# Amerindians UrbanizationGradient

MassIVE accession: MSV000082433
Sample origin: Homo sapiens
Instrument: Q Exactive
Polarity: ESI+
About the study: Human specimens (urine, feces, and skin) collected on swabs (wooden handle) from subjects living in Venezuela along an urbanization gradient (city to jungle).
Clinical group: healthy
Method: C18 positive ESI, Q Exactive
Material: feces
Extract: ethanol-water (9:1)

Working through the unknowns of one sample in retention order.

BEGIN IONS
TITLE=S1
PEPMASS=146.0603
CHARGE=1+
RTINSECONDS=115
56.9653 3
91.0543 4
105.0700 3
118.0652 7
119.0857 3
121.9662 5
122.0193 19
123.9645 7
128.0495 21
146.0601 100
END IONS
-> Precursor loses H2O to 128.0495, CO to 118.0652. Composition C9H8NO+; not identified further.

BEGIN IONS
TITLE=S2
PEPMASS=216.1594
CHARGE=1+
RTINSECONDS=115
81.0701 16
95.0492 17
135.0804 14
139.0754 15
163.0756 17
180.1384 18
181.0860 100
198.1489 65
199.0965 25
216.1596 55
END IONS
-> Precursor loses H2O to 198.1489, 2 H2O to 180.1384. Fragments: 198.1489 C11H20NO2+, 180.1384 C11H18NO+, 139.0754 C8H11O2+, 135.0804 C9H11O+, 95.0492 C6H7O+, 81.0701 C6H9+. Composition C11H22NO3+; not identified further. Confidence 0.99.

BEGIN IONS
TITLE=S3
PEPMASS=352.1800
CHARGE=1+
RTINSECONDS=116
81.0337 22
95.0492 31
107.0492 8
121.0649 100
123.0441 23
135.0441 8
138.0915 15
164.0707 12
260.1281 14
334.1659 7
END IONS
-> Unknown.

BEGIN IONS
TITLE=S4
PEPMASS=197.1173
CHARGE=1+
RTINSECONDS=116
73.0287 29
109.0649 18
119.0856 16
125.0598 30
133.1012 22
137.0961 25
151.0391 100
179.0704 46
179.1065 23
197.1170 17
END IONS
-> Precursor loses H2O to 179.1065, C2H4O2 to 137.0961. Composition C11H17O3+; not identified further. Confidence 1.00.
Candidates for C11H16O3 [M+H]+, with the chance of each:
  Loliolide, CC1(C)CC(O)CC2(C)OC(=O)C=C12 0.10
  other 0.90

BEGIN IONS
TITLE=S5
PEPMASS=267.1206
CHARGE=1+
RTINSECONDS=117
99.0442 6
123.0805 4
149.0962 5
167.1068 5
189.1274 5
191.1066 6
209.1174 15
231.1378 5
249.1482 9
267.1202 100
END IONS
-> Fragment formulas: 209.1174 C12H17O3+, 191.1066 C12H15O2+, 149.0962 C10H13O+, 99.0442 C5H7O2+. Likely formula C12H20O5 ([M+Na]+, ion C12H20NaO5+). Confidence 0.87.

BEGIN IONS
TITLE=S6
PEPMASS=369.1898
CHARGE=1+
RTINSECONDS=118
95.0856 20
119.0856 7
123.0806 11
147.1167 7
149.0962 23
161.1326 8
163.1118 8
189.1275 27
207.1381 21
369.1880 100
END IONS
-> Precursor loses C6H10O5 to 207.1381, C6H12O6 to 189.1275. Low-mass fragments fit 161.1326 C12H17+, 147.1167 C11H15+, 119.0856 C9H11+, 95.0856 C7H11+.

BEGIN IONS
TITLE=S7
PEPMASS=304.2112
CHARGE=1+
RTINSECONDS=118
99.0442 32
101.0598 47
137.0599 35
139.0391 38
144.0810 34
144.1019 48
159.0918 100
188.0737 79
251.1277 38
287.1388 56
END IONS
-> Best ion formula, uncertain: C15H30NO5+. A better scan would help confirm this. Confidence 0.83.

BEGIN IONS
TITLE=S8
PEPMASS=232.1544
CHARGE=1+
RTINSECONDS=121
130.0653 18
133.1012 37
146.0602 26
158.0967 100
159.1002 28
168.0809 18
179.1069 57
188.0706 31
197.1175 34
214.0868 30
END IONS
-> Precursor loses H2O + NH3 to 197.1175. Likely formula C11H18O4 ([M+NH4]+, ion C11H22NO4+). Confidence 0.98.

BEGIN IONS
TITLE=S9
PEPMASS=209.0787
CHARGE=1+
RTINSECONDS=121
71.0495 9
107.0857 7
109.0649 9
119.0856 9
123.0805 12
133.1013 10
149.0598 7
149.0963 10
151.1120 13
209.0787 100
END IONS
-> Low-mass fragments fit 107.0857 C8H11+, 71.0495 C4H7O+.

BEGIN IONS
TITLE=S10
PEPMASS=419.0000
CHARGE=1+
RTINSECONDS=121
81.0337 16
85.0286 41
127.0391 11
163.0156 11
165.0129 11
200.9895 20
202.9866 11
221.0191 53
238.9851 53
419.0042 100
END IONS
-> Low-mass fragments fit 85.0286 C4H5O2+.

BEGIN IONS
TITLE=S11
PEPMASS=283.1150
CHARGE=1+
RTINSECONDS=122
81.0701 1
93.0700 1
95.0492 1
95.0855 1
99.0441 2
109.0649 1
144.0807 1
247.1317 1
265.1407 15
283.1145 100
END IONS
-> Best ion formula, uncertain: C12H20NaO6+. Another ion of the same compound would help confirm this.

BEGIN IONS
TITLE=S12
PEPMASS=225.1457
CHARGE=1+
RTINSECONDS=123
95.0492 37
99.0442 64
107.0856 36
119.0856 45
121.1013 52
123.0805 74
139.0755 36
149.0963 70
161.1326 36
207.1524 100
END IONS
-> No annotation.

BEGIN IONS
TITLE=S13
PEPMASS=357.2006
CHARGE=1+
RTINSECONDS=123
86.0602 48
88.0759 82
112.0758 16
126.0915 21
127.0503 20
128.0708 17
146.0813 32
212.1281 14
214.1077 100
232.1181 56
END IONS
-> Low-mass fragments fit 146.0813 C6H12NO3+, 88.0759 C4H10NO+, 86.0602 C4H8NO+. Candidate ion formulas, none certain: C17H29N2O6+ 0.72. Top candidate: [M+H]+ of C17H28N2O6.

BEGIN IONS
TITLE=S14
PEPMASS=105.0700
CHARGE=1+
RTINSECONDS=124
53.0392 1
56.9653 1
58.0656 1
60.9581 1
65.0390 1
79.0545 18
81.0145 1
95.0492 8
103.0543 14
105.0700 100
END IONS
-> Composition C8H9+; not identified further.

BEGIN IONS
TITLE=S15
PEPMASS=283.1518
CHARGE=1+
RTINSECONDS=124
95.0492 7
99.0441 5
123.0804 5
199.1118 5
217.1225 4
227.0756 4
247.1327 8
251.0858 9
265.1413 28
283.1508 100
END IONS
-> Precursor loses H2O to 265.1413.
